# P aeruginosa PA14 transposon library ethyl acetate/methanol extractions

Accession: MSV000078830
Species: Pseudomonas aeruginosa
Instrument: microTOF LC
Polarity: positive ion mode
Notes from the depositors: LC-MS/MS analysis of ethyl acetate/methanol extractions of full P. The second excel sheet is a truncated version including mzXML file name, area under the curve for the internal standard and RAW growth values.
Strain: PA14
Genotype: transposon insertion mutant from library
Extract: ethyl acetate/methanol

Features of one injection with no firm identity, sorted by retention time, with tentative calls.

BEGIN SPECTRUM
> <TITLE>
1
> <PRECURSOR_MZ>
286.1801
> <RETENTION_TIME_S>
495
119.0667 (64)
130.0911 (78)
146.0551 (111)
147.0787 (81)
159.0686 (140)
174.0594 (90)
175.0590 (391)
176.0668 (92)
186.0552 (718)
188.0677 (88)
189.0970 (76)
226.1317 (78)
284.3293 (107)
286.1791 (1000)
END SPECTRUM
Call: Composition C18H24NO2+; not identified further. This scan alone may not settle the call.

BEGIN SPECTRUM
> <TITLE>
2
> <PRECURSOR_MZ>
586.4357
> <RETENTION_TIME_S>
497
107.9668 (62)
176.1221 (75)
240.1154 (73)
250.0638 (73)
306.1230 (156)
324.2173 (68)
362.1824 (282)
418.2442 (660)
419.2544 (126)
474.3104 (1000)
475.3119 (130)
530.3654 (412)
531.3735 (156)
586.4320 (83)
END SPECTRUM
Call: Best ion formula, uncertain: C36H61NO3P+. This scan alone may not settle the call. Some main peaks are unassigned, so the spectrum may be mixed.

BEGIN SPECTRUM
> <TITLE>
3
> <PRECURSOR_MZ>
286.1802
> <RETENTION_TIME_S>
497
130.0693 (72)
146.0601 (242) "C9H8NO+"
147.0710 (87)
159.0632 (69)
162.0515 (82)
174.0473 (80)
175.0613 (553)
184.0754 (165) "C12H10NO+"
185.0776 (85)
186.0583 (272)
188.0706 (95) "C11H10NO2+"
270.2102 (67)
284.3407 (69)
286.1779 (1000) "precursor"
END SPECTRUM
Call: Likely formula C18H23NO2 ([M+H]+, ion C18H24NO2+).
Candidates for C18H23NO2 [M+H]+, with the chance of each: 0.16 1-hydroxy-2-(non-1-en-1-yl)quinolin-4-one, CCCCCCCC=Cc1cc(=O)c2ccccc2n1O; 0.06 1-hydroxy-2-[(E)-non-2-enyl]quinolin-4-one, CCCCCCC=CCc1cc(=O)c2ccccc2n1O; 0.78 other

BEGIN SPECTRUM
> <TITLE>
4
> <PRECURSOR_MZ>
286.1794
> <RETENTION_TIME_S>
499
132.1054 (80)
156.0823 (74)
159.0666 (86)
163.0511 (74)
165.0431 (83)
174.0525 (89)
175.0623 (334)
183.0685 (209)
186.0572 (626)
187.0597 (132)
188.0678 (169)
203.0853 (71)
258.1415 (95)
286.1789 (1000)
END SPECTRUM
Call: Best ion formula, uncertain: C18H24NO2+. This scan alone may not settle the call.

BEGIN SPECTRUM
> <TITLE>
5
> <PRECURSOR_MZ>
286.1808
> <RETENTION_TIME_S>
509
146.0660 (132)
147.0666 (134)
156.0785 (92)
159.0695 (288)
175.0633 (608)
184.0747 (209) "C12H10NO+"
185.0811 (77)
186.0583 (870)
187.0589 (79)
188.0701 (185) "C11H10NO2+"
198.0847 (70)
213.1252 (105) "C15H17O+"
284.1991 (94)
286.1800 (1000) "precursor"
END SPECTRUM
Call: Likely formula C18H23NO2 ([M+H]+, ion C18H24NO2+).
Candidates for C18H23NO2 [M+H]+, with the chance of each: 0.38 1-hydroxy-2-(non-1-en-1-yl)quinolin-4-one, CCCCCCCC=Cc1cc(=O)c2ccccc2n1O; 0.62 other

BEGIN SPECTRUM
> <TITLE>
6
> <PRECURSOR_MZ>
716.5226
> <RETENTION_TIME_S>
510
123.1160 (120) "C9H15+"
135.1227 (107)
149.1340 (104) "C11H17+"
237.2189 (153) "C16H29O+"
265.2557 (239)
266.2532 (112)
281.2649 (112)
339.2906 (171) "C21H39O3+"
497.2770 (115)
575.4988 (1000)
576.5070 (481) "C33H71NO4P+"
577.5138 (453)
578.5280 (209)
713.6102 (107)
END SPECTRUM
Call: Likely the lipid PE 34:2 (C39H74NO8P, [M+H]+).

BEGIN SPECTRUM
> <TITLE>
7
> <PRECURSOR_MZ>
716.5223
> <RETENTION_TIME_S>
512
81.0701 (58) "C6H9+"
123.1207 (106)
137.1340 (53) "C10H17+"
145.1141 (53)
164.0079 (80)
265.2522 (160) "C18H33O+"
280.2610 (103) "C18H34NO+"
282.2719 (58)
308.2983 (86) "C20H38NO+"
339.2848 (102)
575.4996 (1000) "C37H67O4+"
576.5023 (153)
577.5193 (579) "C37H69O4+"
578.5225 (163)
END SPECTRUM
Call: Likely formula C39H74NO8P ([M+H]+, ion C39H75NO8P+).

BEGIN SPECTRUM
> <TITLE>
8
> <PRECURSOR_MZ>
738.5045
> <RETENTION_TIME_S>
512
81.0737 (94)
95.0838 (91)
120.9702 (91) "C2H2O4P+"
149.1343 (91) "C11H17+"
164.0083 (1000) "C2H8NNaO4P+"
238.2326 (97)
289.1986 (103) "C15H29O5+"
352.2191 (103)
575.5001 (112)
578.5203 (167)
597.4607 (152)
598.4756 (122)
599.5098 (176)
695.4585 (106) "C37H69NaO8P+"
END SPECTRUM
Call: Tentatively the lipid PE 34:2 (C39H74NO8P, [M+Na]+).

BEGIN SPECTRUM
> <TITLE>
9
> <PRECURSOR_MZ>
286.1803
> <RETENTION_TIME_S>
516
146.0626 (151)
147.0705 (333)
162.0541 (179) "C9H8NO2+"
175.0615 (198)
185.0905 (46)
185.9674 (52)
186.0550 (584) "C11H8NO2+"
187.0603 (60)
188.0731 (179)
189.0787 (65)
198.0934 (91) "C13H12NO+"
202.0919 (95)
284.1630 (58)
286.1803 (1000) "precursor"
END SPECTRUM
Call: Best ion formula, uncertain: C18H24NO2+. This scan alone may not settle the call.
Candidates for C18H23NO2 [M+H]+, with the chance of each: 0.14 1-hydroxy-2-(non-1-en-1-yl)quinolin-4-one, CCCCCCCC=Cc1cc(=O)c2ccccc2n1O; 0.05 CCCCCCCC=Cc1[nH]c2ccccc2c(=O)c1O (in silico); 0.81 other

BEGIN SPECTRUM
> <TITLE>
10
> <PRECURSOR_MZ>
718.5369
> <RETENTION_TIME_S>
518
97.1005 (115) "C7H13+"
109.1024 (103) "C8H13+"
121.1035 (96)
237.2248 (173)
265.2531 (113) "C18H33O+"
280.2584 (106)
282.2831 (103)
313.2719 (98) "C19H37O3+"
339.2905 (162) "C21H39O3+"
575.5006 (1000)
576.5035 (319)
577.5148 (862) "C37H69O4+"
578.5206 (302)
579.5296 (138)
END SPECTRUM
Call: Best ion formula, uncertain: C39H77NO8P+. This scan alone may not settle the call.
Candidates for C39H76NO8P [M+H]+, with the chance of each: 0.04 CCCCCCC=CCCCCCCCCCC(=O)OCC(O)COP(=O)(O)OCCNC(=O)CCCCCCCCCCCCCCC; 0.03 CCCCCCCCCCCC=CCCCCC(=O)OCC(O)COP(=O)(O)OCCNC(=O)CCCCCCCCCCCCCCC; 0.03 CCCCCCCCC=CCCCCCCCC(=O)OCC(O)COP(=O)(O)OCCNC(=O)CCCCCCCCCCCCCCC; 0.03 CCCCCC=CCCCCCCCC(=O)NCCOP(=O)(O)OCC(O)COC(=O)CCCCCCCCCCCCCCCCCC; 0.87 other

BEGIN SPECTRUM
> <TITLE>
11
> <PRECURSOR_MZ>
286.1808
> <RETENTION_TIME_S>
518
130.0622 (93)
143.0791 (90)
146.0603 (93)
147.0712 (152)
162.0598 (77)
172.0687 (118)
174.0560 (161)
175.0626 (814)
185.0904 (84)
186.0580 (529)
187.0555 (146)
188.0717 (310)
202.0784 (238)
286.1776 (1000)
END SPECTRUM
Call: Best ion formula, uncertain: C18H24NO2+. This scan alone may not settle the call.

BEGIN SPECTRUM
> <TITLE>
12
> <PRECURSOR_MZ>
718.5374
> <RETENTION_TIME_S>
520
83.0889 (79)
95.0900 (79)
149.1343 (69) "C11H17+"
237.2192 (160) "C16H29O+"
239.2310 (113)
265.2501 (179) "C18H33O+"
266.2536 (72)
280.2634 (99) "C18H34NO+"
282.2802 (103) "C18H36NO+"
339.2885 (71) "C21H39O3+"
575.5018 (621)
576.5062 (337) "C33H71NO4P+"
577.5148 (1000) "C37H69O4+"
578.5248 (279) "C33H73NO4P+"
END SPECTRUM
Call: Tentatively the lipid PE 34:1 (C39H76NO8P, [M+H]+). This scan alone may not settle the call.

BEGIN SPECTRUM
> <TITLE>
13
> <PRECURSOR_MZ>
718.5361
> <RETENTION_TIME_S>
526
219.2073 (104)
239.2242 (83)
247.2291 (85)
250.9352 (68)
254.0405 (70) "C7H13NO7P+"
265.2565 (173)
282.2779 (141) "C18H36NO+"
313.2856 (181) "C23H37+"
482.3248 (77) "C23H49NO7P+"
575.5047 (435) "C37H67O4+"
576.5129 (173)
577.5200 (1000) "C37H69O4+"
578.5197 (331)
674.6369 (70)
END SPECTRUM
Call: Likely the lipid PE 34:1 (C39H76NO8P, [M+H]+).
